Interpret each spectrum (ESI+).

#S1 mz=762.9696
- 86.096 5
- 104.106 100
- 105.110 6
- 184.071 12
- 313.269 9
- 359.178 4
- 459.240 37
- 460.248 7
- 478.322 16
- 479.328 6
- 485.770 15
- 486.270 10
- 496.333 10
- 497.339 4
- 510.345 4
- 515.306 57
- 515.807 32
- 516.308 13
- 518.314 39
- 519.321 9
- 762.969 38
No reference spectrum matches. No confident formula. By mass alone: 104.106 C5H14NO+, 86.096 C5H12N+. Often a marker: 104.106 (choline); isomers are possible. Observed at 7.0 min.

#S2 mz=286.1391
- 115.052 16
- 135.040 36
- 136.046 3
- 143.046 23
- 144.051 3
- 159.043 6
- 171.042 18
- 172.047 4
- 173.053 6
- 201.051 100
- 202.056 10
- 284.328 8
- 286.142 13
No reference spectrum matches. Formula candidates: C12H20N3O5+, score 0.24. Observed at 8.0 min.

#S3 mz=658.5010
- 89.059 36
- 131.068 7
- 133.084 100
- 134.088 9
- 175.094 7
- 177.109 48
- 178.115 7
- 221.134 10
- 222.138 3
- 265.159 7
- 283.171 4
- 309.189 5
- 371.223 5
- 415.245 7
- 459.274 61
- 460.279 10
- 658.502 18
Tentative composition C40H68NO6+. Another ion of the same compound would help confirm this. Much of the strong signal is not assigned to this ion. Observed at 8.1 min.

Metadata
Source given for the study: food metagenome
Mass spectrometer: maXis
Extract: ethanol-water
Method: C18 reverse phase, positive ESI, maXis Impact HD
Material: food
Dataset: GFOP - Food - Plate1-26;28
Repository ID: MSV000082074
